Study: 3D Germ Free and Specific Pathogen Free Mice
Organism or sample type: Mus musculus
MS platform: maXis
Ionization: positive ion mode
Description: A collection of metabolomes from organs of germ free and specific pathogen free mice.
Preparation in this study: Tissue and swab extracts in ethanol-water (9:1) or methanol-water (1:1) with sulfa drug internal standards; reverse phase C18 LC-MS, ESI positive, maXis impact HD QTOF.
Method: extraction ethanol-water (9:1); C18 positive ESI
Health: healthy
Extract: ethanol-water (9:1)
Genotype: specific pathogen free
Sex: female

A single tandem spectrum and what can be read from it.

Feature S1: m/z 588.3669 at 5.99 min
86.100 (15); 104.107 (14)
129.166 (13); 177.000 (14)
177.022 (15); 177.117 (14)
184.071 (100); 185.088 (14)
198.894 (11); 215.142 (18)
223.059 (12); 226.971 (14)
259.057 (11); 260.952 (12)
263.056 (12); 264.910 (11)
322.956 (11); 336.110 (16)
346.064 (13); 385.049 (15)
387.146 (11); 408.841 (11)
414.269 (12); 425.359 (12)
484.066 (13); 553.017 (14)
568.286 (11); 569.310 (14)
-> Best ion formula, uncertain: C30H55NO8P+. A better scan would help confirm this. Some main peaks are unassigned, so the spectrum may be mixed.
